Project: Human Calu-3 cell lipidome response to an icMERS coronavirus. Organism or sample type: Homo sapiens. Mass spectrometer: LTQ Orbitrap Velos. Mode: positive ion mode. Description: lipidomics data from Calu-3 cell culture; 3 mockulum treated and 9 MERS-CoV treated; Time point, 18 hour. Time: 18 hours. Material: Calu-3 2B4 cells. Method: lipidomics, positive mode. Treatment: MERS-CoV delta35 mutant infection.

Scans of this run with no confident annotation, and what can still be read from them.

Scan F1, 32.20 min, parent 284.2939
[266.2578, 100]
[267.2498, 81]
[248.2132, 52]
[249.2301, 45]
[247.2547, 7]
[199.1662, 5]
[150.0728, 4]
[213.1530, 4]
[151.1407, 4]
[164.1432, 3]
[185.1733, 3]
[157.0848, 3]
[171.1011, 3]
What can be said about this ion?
Best ion formula, uncertain: C18H38NO+. Much of the strong signal is not assigned to this ion.

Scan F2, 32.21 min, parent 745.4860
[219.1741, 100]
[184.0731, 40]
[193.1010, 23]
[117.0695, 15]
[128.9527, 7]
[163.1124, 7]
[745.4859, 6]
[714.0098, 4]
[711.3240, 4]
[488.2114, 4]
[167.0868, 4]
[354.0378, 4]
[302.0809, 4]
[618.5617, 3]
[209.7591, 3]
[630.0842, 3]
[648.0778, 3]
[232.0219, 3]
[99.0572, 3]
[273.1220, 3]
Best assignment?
Tentative formulas, best first: C35H75N2O10P2+ 0.14. Small ions: 117.0695 C9H9+.

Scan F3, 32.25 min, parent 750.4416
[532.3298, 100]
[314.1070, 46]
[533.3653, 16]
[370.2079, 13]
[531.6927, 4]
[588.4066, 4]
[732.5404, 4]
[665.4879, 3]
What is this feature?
Likely formula C44H61N3O6 ([M+Na]+, ion C44H61N3NaO6+). This scan alone may not settle the call.
Peak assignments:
533.3653 = C38H47NO+•
Ranked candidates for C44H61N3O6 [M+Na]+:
CC(C)(C)c1cc(Cn2c(=O)n(Cc3cc(C(C)(C)C)c(O)c(C(C)(C)C)c3)c(=O)n(Cc3cc(C(C)(C)C)c(O)c(C(C)(C)C)c3)c2=O)ccc1O: 17%
none of these: 83%

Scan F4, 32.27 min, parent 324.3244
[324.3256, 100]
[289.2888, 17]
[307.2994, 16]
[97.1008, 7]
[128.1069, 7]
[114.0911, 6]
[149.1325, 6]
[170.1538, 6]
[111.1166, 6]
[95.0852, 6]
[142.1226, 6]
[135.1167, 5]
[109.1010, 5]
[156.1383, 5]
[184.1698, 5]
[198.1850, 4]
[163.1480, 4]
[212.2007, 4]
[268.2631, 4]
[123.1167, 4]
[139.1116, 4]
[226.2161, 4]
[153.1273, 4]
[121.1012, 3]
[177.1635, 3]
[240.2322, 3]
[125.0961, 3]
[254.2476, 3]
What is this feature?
Likely formula C21H41NO ([M+H]+, ion C21H42NO+). Likely class: Fatty Acyls.
Peak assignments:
324.3256 = C21H42NO+ precursor
307.2994 = C21H39O+ (loss of NH3)
289.2888 = C21H37+ (loss of H2O + NH3)
268.2631 = C17H34NO+ (loss of C4H8)
254.2476 = C16H32NO+ (loss of C5H10)
240.2322 = C15H30NO+ (loss of C6H12)
226.2161 = C14H28NO+ (loss of C7H14)
212.2007 = C13H26NO+ (loss of C8H16)
198.1850 = C12H24NO+ (loss of C9H18)
184.1698 = C11H22NO+ (loss of C10H20)
177.1635 = C13H21+ (loss of C8H21NO)
170.1538 = C10H20NO+ (loss of C11H22)
163.1480 = C12H19+ (loss of C9H23NO)
156.1383 = C9H18NO+ (loss of C12H24)
153.1273 = C10H17O+ (loss of C11H25N)
149.1325 = C11H17+ (loss of C10H25NO)
142.1226 = C8H16NO+ (loss of C13H26)
139.1116 = C9H15O+ (loss of C12H27N)
135.1167 = C10H15+ (loss of C11H27NO)
128.1069 = C7H14NO+ (loss of C14H28)
125.0961 = C8H13O+ (loss of C13H29N)
123.1167 = C9H15+
121.1012 = C9H13+
114.0911 = C6H12NO+
111.1166 = C8H15+
109.1010 = C8H13+
97.1008 = C7H13+
95.0852 = C7H11+

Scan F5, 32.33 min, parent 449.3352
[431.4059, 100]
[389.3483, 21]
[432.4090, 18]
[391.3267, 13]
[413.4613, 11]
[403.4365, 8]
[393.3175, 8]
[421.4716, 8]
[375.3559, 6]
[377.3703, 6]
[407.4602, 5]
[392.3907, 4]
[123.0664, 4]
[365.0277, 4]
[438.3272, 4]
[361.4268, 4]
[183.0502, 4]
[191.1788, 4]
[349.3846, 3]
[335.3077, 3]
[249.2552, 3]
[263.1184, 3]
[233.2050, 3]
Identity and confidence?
Best ion formula, uncertain: C26H45N2O4+. This scan alone may not settle the call. Much of the strong signal is not assigned to this ion.

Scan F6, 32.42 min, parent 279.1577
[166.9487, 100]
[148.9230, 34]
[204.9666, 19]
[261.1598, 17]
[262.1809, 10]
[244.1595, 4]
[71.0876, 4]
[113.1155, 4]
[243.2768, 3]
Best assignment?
The ion is C16H23O4+. This scan alone may not settle the call. Much of the strong signal is not assigned to this ion.

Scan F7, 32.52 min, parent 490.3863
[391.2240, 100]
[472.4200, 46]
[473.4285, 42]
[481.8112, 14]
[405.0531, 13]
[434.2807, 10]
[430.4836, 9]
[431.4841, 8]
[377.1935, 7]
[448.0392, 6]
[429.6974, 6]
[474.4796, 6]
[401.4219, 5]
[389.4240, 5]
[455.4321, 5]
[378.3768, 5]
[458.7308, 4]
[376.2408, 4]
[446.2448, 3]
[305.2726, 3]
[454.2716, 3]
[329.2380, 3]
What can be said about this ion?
Best ion formula, uncertain: C30H52NO4+.

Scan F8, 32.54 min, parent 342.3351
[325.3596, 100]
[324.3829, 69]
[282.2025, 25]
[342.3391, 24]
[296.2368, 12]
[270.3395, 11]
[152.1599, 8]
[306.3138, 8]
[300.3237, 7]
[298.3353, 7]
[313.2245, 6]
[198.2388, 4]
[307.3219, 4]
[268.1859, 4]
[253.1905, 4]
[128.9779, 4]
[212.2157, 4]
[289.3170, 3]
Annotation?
The ion is C21H44NO2+. This scan alone may not settle the call. Much of the strong signal is not assigned to this ion.

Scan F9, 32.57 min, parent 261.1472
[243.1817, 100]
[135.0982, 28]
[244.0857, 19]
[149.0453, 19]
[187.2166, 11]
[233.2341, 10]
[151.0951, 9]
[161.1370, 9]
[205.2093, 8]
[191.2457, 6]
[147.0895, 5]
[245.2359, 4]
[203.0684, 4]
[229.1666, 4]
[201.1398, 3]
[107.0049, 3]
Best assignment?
Best ion formula, uncertain: C16H21O3+. This scan alone may not settle the call. Much of the strong signal is not assigned to this ion.

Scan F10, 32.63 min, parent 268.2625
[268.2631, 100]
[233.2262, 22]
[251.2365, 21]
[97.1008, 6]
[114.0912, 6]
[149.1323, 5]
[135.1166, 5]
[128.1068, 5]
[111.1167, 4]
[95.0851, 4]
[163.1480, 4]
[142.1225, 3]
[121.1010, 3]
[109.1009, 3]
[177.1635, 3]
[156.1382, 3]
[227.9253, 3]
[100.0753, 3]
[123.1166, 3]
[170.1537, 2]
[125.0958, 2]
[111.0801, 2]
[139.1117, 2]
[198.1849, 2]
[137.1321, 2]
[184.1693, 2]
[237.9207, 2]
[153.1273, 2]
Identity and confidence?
A weak lead: FA 17:1 amide, C17H33NO, [M+H]+.
Peak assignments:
268.2631 = C17H34NO+ precursor
251.2365 = C17H31O+ (loss of NH3)
233.2262 = C17H29+ (loss of H2O + NH3)
198.1849 = C12H24NO+ (loss of C5H10)
184.1693 = C11H22NO+ (loss of C6H12)
170.1537 = C10H20NO+ (loss of C7H14)
156.1382 = C9H18NO+ (loss of C8H16)
153.1273 = C10H17O+ (loss of C7H17N)
142.1225 = C8H16NO+ (loss of C9H18)
139.1117 = C9H15O+ (loss of C8H19N)
137.1321 = C10H17+ (loss of C7H17NO)
135.1166 = C10H15+ (loss of C7H19NO)
128.1068 = C7H14NO+ (loss of C10H20)
125.0958 = C8H13O+ (loss of C9H21N)
123.1166 = C9H15+ (loss of C8H19NO)
121.1010 = C9H13+ (loss of C8H21NO)
114.0912 = C6H12NO+ (loss of C11H22)
111.1167 = C8H15+ (loss of C9H19NO)
111.0801 = C7H11O+ (loss of C10H23N)
109.1009 = C8H13+ (loss of C9H21NO)
100.0753 = C5H10NO+ (loss of C12H24)
97.1008 = C7H13+ (loss of C10H21NO)
95.0851 = C7H11+ (loss of C10H23NO)

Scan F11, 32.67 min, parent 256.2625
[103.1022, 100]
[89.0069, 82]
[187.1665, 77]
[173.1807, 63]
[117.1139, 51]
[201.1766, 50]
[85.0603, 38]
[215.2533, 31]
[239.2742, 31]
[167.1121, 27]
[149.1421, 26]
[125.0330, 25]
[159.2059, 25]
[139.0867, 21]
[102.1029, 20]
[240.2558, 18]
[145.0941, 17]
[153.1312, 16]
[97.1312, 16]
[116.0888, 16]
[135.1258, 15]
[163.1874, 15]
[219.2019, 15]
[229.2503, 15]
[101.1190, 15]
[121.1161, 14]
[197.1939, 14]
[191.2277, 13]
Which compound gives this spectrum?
Best ion formula, uncertain: C16H34NO+.

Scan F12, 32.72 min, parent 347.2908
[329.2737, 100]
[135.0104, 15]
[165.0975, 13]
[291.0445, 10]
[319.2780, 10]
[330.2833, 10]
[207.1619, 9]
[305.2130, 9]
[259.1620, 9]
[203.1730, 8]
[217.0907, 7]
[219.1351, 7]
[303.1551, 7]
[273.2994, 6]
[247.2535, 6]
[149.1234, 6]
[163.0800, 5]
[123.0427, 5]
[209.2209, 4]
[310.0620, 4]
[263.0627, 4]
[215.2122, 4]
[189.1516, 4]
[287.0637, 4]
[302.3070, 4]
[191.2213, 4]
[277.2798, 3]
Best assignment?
Best ion formula, uncertain: C21H40NaO2+. This ion alone may not settle the call. Much of the strong signal is not assigned to this ion.

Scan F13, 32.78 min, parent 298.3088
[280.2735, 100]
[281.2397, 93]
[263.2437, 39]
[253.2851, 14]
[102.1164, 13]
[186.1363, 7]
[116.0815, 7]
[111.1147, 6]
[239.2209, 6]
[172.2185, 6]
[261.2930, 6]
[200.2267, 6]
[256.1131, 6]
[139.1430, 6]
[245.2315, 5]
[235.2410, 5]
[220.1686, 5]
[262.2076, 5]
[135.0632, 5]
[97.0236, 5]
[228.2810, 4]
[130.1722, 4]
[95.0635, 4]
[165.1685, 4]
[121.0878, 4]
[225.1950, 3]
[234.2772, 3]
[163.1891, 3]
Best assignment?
Best ion formula, uncertain: C19H40NO+.

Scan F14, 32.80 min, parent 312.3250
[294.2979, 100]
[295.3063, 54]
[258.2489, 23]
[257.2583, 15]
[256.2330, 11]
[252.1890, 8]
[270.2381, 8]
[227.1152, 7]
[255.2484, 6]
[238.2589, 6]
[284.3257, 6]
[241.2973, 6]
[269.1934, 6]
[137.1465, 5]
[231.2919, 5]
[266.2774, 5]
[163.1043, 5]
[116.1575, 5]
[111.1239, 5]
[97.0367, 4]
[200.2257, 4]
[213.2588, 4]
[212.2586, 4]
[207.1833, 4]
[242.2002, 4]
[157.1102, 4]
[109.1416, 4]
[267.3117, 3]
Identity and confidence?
Best ion formula, uncertain: C20H42NO+. This scan alone may not settle the call.

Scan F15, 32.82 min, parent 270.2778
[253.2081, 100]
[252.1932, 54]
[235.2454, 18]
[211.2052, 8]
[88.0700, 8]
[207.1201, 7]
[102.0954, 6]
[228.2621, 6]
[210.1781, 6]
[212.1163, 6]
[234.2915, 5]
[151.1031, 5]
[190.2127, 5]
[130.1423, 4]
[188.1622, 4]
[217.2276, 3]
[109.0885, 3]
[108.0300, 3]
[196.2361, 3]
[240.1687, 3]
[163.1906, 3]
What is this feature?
Best ion formula, uncertain: C17H36NO+. This scan alone may not settle the call. Much of the strong signal is not assigned to this ion.

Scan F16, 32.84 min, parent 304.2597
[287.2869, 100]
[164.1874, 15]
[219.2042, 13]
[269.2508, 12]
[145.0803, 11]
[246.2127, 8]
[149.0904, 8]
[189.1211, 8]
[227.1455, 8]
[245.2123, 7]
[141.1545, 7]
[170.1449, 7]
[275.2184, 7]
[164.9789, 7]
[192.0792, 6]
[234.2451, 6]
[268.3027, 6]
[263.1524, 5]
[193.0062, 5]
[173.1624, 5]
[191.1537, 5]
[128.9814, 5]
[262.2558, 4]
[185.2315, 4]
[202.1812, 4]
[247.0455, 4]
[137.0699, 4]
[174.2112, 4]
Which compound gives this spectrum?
The ion is C18H35NNaO+. This ion alone may not settle the call. Much of the strong signal is not assigned to this ion.

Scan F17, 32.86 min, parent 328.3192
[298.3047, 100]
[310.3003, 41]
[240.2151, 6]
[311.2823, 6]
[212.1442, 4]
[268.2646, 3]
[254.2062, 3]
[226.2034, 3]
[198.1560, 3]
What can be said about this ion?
The ion is C20H42NO2+.

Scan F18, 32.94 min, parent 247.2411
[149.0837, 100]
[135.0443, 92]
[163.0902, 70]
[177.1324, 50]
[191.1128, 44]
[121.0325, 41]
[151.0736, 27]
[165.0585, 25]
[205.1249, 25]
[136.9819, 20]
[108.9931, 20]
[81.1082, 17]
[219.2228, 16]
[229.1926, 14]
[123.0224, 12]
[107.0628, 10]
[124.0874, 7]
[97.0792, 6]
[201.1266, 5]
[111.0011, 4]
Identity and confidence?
The ion is C18H31+. This scan alone may not settle the call. Much of the strong signal is not assigned to this ion.

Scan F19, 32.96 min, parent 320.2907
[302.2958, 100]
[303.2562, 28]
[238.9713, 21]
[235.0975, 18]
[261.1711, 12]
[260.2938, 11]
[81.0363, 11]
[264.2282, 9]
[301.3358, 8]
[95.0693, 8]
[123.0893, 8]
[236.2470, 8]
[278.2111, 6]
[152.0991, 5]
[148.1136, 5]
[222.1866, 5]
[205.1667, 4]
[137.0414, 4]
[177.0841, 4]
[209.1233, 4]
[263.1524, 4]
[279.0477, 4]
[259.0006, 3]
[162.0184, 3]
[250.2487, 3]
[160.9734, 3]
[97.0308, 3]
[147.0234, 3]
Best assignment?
Best ion formula, uncertain: C19H39NNaO+. This ion alone may not settle the call. Much of the strong signal is not assigned to this ion.
